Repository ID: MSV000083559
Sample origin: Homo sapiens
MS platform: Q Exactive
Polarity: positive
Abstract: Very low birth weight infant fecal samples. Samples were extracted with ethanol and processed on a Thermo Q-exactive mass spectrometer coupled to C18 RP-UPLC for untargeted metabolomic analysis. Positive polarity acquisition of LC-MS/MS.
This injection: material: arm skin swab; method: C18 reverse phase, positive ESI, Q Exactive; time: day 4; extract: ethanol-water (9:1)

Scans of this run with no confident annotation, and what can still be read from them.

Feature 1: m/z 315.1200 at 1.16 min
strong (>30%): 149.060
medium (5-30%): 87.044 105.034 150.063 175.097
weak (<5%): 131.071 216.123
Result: By mass alone: 87.044 C4H7O2+. Tentative formulas, best first: C13H19N2O7+ 0.16. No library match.

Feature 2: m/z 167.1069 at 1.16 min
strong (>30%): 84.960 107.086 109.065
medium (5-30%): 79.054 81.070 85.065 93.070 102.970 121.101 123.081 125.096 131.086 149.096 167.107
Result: Likely formula C10H14O2 ([M+H]+, ion C10H15O2+).
Fragment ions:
  79.054 C6H7+ (C4H8O2 lost)
  81.070 C6H9+ (C4H6O2 lost)
  85.065 C5H9O+ (C5H6O lost)
  93.070 C7H9+ (C3H6O2 lost)
  107.086 C8H11+ (C2H4O2 lost)
  109.065 C7H9O+ (C3H6O lost)
  131.086 C10H11+ (2 H2O lost)
  149.096 C10H13O+ (H2O lost)
  167.107 C10H15O2+ (precursor)

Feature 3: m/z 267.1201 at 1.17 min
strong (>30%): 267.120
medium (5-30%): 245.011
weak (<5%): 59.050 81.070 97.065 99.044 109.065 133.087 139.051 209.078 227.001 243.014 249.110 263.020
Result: Likely formula C12H20O5 ([M+Na]+, ion C12H20NaO5+).

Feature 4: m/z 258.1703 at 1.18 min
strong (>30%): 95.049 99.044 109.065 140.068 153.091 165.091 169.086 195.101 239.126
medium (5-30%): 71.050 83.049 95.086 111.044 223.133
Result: Composition C13H24NO4+; not identified further. This scan alone may not settle the call.
Fragment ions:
  71.050 C4H7O+
  83.049 C5H7O+
  95.049 C6H7O+
  95.086 C7H11+
  99.044 C5H7O2+
  109.065 C7H9O+
  111.044 C6H7O2+
  153.091 C9H13O2+
  165.091 C10H13O2+ (C3H11NO2 lost)
  169.086 C9H13O3+ (C4H11NO lost)
  195.101 C11H15O3+ (C2H9NO lost)
  223.133 C13H19O3+ (H2O + NH3 lost)

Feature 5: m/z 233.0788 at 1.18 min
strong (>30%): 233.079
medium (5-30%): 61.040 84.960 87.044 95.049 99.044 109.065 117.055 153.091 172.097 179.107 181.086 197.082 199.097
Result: Tentative composition C11H14NaO4+. This scan alone may not settle the call.
Fragment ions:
  87.044 C4H7O2+
  95.049 C6H7O+
  99.044 C5H7O2+
  109.065 C7H9O+
  117.055 C5H9O3+
  153.091 C9H13O2+ (C2HNaO2 lost)
  181.086 C10H13O3+ (CHNaO lost)
  197.082 C10H13O4+ (CHNa lost)
  233.079 C11H14NaO4+ (precursor)

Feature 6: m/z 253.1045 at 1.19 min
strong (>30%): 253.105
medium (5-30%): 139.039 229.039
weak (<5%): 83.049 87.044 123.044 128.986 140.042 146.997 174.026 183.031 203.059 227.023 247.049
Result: Likely formula C11H18O5 ([M+Na]+, ion C11H18NaO5+).

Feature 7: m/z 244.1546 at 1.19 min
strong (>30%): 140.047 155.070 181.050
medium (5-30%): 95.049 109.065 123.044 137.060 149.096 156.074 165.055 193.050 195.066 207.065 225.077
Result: Likely formula C12H18O4 ([M+NH4]+, ion C12H22NO4+).
Fragment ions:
  95.049 C6H7O+
  109.065 C7H9O+
  123.044 C7H7O2+
  140.047 C7H8O3+•
  149.096 C10H13O+ (C2H9NO3 lost)
  155.070 C8H11O3+ (C4H11NO lost)

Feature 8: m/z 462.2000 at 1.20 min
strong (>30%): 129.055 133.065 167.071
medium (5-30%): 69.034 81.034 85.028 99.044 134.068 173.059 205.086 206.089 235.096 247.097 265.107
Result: Likely formula C20H28O11 ([M+NH4]+, ion C20H32NO11+).
Fragment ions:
  69.034 C4H5O+
  81.034 C5H5O+
  85.028 C4H5O2+
  99.044 C5H7O2+
  129.055 C6H9O3+
  133.065 C9H9O+
  167.071 C9H11O3+
  173.059 C11H9O2+
  205.086 C12H13O3+
  235.096 C13H15O4+
  247.097 C14H15O4+
  265.107 C14H17O5+
